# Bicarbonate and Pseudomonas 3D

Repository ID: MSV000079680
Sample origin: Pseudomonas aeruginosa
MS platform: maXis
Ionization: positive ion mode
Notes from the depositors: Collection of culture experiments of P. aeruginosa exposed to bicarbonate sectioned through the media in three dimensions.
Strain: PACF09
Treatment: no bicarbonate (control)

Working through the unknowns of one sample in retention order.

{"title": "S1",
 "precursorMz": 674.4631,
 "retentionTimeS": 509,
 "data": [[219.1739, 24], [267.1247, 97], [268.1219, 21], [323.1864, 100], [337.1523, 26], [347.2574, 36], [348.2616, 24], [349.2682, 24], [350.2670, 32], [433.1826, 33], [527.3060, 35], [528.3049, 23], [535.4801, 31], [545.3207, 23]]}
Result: Best ion formula, uncertain: C39H64NO8+.
Peaks:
528.3049 C31H44O7+•
433.1826 C23H29O8+
350.2670 C21H36NO3+
347.2574 C22H35O3+
337.1523 C17H23NO6+•
323.1864 C18H27O5+
267.1247 C17H17NO2+•
219.1739 C15H23O+

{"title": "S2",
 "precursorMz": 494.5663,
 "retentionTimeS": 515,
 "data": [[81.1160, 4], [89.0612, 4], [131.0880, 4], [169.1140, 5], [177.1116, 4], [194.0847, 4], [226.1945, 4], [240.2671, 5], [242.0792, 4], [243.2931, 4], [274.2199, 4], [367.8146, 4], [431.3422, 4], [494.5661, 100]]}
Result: Best ion formula, uncertain: C34H72N+.

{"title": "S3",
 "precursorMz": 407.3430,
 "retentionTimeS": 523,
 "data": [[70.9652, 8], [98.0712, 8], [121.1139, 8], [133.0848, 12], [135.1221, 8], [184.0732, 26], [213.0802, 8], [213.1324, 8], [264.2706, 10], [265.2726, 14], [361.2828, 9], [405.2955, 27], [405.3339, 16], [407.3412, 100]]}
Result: Formula: undetermined. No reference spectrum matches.

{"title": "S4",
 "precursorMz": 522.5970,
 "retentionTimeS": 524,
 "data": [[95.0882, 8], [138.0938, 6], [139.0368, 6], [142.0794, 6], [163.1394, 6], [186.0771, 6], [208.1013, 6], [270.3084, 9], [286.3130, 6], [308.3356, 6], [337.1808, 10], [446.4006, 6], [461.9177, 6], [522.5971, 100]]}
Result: Best ion formula, uncertain: C36H76N+.

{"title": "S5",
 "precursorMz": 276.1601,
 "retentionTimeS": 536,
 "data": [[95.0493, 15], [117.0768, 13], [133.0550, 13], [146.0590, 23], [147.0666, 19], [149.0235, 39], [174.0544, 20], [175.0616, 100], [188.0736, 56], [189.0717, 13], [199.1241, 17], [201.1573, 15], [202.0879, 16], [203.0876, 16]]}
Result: C16H22NO3+; most likely C16H21NO3 as [M+H]+. No structure assigned. Much of the strong signal is not assigned to this ion.

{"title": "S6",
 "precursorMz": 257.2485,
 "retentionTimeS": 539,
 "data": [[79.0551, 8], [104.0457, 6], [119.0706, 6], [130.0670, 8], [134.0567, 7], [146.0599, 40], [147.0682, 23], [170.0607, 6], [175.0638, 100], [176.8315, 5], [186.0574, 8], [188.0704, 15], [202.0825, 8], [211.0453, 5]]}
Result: Formula: undetermined. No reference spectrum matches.

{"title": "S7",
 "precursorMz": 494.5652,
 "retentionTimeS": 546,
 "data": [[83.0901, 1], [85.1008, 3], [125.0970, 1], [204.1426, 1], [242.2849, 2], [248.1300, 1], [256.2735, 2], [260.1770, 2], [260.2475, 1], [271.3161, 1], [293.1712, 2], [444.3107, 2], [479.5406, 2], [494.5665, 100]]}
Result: Best ion formula, uncertain: C34H72N+.

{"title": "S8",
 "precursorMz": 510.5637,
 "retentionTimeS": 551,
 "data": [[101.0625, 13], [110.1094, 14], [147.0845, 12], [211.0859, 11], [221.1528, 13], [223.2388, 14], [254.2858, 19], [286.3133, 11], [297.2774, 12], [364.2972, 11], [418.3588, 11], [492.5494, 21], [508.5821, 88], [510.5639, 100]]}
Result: Best ion formula, uncertain: C34H72NO+. This scan alone may not settle the call.

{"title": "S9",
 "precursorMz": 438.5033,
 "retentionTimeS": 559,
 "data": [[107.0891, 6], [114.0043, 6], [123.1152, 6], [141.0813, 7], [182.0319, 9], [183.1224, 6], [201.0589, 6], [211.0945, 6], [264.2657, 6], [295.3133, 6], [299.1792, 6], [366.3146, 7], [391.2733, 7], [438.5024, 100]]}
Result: Best ion formula, uncertain: C30H64N+.

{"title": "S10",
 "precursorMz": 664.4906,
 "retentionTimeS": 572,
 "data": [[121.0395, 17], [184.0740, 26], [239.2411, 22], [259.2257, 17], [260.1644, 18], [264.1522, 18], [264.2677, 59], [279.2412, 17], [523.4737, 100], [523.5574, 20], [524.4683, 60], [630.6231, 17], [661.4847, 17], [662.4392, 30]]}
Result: Best ion formula, uncertain: C35H71NO8P+. Class: Glycerophospholipids.
Peaks:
524.4683 C32H62NO4+
523.4737 C33H63O4+
264.2677 C18H34N+
260.1644 C16H22NO2+
259.2257 C15H31O3+

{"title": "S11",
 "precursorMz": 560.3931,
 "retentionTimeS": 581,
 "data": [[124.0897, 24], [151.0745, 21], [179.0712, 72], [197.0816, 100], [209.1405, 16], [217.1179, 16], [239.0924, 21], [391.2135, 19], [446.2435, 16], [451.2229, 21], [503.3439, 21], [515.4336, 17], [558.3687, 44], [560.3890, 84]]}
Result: Formula: undetermined. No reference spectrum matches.

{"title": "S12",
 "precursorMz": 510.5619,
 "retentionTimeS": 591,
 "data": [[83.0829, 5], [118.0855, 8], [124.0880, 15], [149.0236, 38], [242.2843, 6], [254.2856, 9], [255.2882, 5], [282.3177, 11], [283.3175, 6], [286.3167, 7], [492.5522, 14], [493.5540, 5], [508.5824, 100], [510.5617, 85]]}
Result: Best ion formula, uncertain: C34H72NO+. This scan alone may not settle the call.

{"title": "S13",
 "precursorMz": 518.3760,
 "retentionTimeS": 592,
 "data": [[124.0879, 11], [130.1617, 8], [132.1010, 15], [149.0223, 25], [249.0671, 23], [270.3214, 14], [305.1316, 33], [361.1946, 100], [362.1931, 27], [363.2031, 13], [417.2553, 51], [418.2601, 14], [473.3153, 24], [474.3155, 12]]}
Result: Mass differences fit C2H7N to 473.3153. Candidate ion formulas, none certain: C31H53NO3P+ (68% of fragment height). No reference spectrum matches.

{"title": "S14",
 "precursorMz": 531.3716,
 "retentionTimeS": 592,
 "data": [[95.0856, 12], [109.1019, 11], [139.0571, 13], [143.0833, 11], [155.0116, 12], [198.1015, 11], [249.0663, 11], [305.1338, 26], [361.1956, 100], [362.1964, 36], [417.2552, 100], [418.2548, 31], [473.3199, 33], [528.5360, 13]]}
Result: Small ions: 109.1019 C8H13+, 95.0856 C7H11+. Formula: undetermined. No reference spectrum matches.

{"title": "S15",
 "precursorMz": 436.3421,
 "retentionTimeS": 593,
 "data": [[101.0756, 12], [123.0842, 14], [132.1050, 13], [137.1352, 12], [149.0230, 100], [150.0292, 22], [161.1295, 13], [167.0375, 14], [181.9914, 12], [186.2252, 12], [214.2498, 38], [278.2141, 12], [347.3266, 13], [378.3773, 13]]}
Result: The ion is C26H46NO4+. Much of the strong signal is not assigned to this ion.

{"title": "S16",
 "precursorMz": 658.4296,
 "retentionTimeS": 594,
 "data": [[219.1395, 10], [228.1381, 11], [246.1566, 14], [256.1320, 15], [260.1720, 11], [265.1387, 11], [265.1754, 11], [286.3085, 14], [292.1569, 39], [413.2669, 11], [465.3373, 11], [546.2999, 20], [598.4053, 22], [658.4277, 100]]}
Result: Mass differences fit C2H4O2 to 598.4053. Formula: undetermined. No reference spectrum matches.

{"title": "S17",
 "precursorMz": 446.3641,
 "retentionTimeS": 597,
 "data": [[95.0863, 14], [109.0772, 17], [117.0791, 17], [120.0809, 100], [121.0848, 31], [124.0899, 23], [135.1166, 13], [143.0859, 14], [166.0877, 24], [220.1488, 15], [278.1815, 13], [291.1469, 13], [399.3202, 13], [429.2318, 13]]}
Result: Best ion formula, uncertain: C28H48NO3+.

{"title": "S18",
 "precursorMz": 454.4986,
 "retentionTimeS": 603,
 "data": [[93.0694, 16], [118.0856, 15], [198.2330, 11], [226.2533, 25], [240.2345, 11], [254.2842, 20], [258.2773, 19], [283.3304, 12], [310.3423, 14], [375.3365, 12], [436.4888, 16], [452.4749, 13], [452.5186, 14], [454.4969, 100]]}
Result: Best ion formula, uncertain: C30H64NO+.

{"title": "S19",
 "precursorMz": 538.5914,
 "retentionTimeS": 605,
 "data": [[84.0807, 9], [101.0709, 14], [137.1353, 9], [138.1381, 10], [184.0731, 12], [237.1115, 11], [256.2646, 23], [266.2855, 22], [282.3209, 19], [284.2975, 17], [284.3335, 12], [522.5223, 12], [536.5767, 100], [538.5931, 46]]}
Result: Best ion formula, uncertain: C36H76NO+.

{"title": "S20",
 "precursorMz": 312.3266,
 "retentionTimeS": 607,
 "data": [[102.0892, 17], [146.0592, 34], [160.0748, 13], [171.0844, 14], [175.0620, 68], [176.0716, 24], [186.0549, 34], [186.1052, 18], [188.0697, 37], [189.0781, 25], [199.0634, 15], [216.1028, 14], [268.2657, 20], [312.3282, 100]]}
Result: Best ion formula, uncertain: C20H42NO+. This scan alone may not settle the call. Much of the strong signal is not assigned to this ion.

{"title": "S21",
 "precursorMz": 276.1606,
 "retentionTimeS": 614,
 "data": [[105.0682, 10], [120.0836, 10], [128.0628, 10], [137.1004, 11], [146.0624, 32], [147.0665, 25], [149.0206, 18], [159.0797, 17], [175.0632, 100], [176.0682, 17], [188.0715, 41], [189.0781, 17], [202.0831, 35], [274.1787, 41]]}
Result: C16H22NO3+; most likely C16H21NO3 as [M+H]+. No structure assigned.
Peaks:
189.0781 C11H11NO2+•
188.0715 C11H10NO2+
175.0632 C10H9NO2+•
159.0797 C11H11O+
147.0665 C9H9NO+•
128.0628 C10H8+•

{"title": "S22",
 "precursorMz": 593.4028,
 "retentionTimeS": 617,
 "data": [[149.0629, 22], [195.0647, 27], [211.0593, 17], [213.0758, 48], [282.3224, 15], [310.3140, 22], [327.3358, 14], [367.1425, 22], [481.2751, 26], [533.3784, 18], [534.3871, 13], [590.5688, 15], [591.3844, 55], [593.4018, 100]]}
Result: Mass differences fit C2H4O2 to 533.3784. Formula: undetermined. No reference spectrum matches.

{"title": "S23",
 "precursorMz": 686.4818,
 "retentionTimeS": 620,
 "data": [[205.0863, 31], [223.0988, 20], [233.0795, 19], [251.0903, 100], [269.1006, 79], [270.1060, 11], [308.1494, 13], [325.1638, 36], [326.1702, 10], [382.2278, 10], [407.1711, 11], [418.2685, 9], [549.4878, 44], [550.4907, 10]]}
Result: Formula: undetermined. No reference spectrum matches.

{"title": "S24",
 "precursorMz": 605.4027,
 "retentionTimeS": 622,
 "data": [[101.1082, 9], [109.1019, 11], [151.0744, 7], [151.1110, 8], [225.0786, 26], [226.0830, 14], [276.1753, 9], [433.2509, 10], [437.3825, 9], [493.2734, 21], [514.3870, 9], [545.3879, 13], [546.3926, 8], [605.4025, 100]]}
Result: Best ion formula, uncertain: C33H58NaO8+. This ion alone may not settle the call.

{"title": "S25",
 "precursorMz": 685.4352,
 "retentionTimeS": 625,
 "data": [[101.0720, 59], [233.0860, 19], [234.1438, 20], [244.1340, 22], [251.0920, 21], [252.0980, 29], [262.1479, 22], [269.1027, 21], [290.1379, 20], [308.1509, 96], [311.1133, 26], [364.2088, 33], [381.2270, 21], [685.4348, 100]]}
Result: The ion is C42H63NaO4P+. This ion alone may not settle the call.

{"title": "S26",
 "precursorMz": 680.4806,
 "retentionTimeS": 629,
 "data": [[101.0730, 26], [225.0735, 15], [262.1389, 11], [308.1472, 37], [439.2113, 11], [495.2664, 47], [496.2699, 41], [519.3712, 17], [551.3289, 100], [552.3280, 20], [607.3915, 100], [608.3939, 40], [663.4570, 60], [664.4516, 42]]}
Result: Best ion formula, uncertain: C42H67NO4P+.
Peaks:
664.4516 C41H63NO4P+
663.4570 C42H64O4P+
607.3915 C38H56O4P+
551.3289 C34H48O4P+
496.2699 C30H41O4P+•
495.2664 C30H40O4P+

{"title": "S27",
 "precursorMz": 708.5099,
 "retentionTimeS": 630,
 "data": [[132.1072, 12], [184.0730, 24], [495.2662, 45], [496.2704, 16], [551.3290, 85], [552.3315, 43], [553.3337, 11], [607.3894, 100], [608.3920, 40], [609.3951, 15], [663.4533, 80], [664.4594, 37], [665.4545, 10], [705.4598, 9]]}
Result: Mass differences fit C2H7N to 663.4533. Candidate ion formulas, none certain: C42H72NNaO4P+ (85% of fragment height). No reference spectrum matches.

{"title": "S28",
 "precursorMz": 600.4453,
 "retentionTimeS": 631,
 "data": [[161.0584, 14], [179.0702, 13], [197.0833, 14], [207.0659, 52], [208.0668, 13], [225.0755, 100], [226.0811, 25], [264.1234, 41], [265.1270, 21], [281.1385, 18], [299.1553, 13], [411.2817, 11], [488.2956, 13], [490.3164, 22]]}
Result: Best ion formula, uncertain: C33H62NO8+. This scan alone may not settle the call.
Peaks:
281.1385 C15H21O5+
265.1270 C11H21O7+
264.1234 C14H18NO4+
225.0755 C11H13O5+
207.0659 C11H11O4+
197.0833 C13H11NO+•
179.0702 C10H11O3+
161.0584 C10H9O2+

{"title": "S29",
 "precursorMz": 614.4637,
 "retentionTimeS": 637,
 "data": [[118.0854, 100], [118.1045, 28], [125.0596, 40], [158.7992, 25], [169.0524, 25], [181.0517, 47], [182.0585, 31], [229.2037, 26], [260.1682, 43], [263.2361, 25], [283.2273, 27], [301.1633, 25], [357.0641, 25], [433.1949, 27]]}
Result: Best ion formula, uncertain: C34H64NO8+.
